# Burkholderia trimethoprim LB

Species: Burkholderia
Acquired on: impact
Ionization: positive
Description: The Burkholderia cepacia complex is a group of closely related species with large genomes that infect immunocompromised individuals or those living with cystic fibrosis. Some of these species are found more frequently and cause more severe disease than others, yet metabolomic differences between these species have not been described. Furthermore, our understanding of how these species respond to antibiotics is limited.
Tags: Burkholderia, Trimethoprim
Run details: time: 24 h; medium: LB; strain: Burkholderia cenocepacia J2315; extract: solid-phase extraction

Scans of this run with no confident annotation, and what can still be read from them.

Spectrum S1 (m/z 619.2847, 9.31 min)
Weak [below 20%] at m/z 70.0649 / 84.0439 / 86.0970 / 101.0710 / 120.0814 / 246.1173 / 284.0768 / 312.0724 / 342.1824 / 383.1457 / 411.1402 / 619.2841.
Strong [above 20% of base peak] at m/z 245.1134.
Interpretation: Low-mass fragments fit 120.0814 C8H10N+, 101.0710 C4H9N2O+, 86.0970 C5H12N+, 70.0649 C4H8N+.

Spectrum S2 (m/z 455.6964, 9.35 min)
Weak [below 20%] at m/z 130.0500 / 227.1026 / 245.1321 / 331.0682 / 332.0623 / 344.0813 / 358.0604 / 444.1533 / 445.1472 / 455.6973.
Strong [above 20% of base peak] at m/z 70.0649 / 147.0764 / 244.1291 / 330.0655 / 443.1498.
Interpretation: Low-mass fragments fit 147.0764 C5H11N2O3+, 130.0500 C5H8NO3+, 70.0649 C4H8N+.

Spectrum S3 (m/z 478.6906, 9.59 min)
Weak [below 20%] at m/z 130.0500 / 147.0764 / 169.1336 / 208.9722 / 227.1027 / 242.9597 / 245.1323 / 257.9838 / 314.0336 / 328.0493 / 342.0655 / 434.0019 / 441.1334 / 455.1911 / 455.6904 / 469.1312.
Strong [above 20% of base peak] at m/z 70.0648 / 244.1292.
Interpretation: Low-mass fragments fit 169.1336 C9H17N2O+, 147.0764 C5H11N2O3+, 130.0500 C5H8NO3+, 70.0648 C4H8N+.

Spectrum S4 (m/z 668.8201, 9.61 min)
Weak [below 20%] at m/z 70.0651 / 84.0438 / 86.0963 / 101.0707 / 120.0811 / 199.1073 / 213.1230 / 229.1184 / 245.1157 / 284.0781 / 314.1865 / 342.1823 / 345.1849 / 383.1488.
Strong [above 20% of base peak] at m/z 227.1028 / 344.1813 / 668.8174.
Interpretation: Low-mass fragments fit 120.0811 C8H10N+, 101.0707 C4H9N2O+, 86.0963 C5H12N+, 84.0438 C4H6NO+, 70.0651 C4H8N+.

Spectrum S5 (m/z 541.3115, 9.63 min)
Weak [below 20%] at m/z 81.0698 [C6H9+] / 84.0443 [C4H6NO+] / 95.0856 [C7H11+] / 109.1014 [C8H13+] / 160.0801 / 287.2014 [C19H27O2+] / 330.2431 [C21H32NO2+] / 337.2373 [C20H33O4+] / 348.2541 [C21H34NO3+] / 453.2679 / 541.3113 [precursor].
Strong [above 20% of base peak] at m/z 70.0285 [C3H4NO+] / 90.0549 [C3H8NO2+] / 141.0659 [C6H9N2O2+] / 159.0765 [C6H11N2O3+] / 452.2644 [C24H38NO7+ (C3H7NO2 lost)].
Interpretation: Best ion formula, uncertain: C27H45N2O9+. Confidence 0.68.

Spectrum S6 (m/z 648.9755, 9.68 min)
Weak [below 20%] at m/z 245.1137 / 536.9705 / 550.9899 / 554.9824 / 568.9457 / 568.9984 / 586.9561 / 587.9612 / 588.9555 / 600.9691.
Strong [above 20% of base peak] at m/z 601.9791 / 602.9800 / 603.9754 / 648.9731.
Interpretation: Reads as inorganic or metal-containing ion. Confidence 0.65.

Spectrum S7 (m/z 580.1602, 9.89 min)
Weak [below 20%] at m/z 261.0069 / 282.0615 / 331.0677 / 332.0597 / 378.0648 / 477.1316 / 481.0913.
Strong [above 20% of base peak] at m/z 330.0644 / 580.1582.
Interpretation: Formula candidates: C25H30N3O11S+ (96% of fragment height).

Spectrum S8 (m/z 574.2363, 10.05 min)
Weak [below 20%] at m/z 155.0813 [C7H11N2O2+] / 183.1487 / 230.1581 / 261.0074 / 286.1762 [C13H24N3O4+] / 331.0680 / 332.0613 [C13H18NO5S2+] / 384.2325 / 394.0605 / 494.1320 / 495.1264 / 521.1232.
Strong [above 20% of base peak] at m/z 70.0648 [C4H8N+] / 229.1546 [C11H21N2O3+] / 330.0650 [C13H16NO7S+] / 383.2285 / 493.1280 / 574.2348 [precursor].
Interpretation: Best ion formula, uncertain: C24H40N5O7S2+. Confidence 0.56.

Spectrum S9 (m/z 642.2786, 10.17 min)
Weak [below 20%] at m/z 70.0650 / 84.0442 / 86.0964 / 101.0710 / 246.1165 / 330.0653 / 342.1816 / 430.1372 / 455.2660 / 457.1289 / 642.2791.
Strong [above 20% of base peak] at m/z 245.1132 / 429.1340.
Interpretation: Low-mass fragments fit 101.0710 C4H9N2O+, 86.0964 C5H12N+, 70.0650 C4H8N+.

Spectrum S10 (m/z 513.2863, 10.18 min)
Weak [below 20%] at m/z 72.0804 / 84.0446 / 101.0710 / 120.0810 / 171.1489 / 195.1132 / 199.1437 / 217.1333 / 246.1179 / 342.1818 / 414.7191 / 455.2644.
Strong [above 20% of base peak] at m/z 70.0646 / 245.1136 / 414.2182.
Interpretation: Low-mass fragments fit 120.0810 C8H10N+, 72.0804 C4H10N+, 70.0646 C4H8N+.

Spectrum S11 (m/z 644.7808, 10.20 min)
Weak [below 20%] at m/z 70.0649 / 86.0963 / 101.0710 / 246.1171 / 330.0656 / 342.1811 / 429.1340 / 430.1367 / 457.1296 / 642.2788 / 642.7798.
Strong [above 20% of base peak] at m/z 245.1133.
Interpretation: Low-mass fragments fit 86.0963 C5H12N+, 70.0649 C4H8N+.

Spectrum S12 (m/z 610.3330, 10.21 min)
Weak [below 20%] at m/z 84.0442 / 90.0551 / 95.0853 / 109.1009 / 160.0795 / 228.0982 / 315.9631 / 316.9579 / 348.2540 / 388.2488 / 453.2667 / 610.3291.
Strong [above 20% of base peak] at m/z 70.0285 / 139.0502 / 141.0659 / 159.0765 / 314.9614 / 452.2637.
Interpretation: Low-mass fragments fit 159.0765 C6H11N2O3+, 141.0659 C6H9N2O2+, 139.0502 C6H7N2O2+, 109.1009 C8H13+, 95.0853 C7H11+, 90.0551 C3H8NO2+, 84.0442 C4H6NO+, 70.0285 C3H4NO+.

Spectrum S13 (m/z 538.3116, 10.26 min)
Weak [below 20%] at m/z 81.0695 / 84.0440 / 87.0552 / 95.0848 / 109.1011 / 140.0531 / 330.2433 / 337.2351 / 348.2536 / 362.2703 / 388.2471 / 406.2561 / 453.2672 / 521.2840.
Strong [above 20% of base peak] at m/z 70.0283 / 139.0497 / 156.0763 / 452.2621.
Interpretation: Low-mass fragments fit 156.0763 C6H10N3O2+, 139.0497 C6H7N2O2+, 109.1011 C8H13+, 87.0552 C3H7N2O+, 84.0440 C4H6NO+, 81.0695 C6H9+, 70.0283 C3H4NO+.

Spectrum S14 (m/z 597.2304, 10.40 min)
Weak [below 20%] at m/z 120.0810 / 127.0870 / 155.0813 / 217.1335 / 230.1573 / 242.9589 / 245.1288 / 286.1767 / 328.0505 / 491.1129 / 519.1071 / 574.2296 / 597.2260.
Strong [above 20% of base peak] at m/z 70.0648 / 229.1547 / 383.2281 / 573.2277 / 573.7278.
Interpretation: Low-mass fragments fit 155.0813 C7H11N2O2+, 127.0870 C6H11N2O+, 120.0810 C8H10N+, 70.0648 C4H8N+.

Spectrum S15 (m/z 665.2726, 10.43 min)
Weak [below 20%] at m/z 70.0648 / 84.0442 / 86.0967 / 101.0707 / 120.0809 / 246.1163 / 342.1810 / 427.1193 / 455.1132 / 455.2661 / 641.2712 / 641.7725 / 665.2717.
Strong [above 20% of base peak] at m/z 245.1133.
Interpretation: Low-mass fragments fit 101.0707 C4H9N2O+, 86.0967 C5H12N+, 70.0648 C4H8N+.
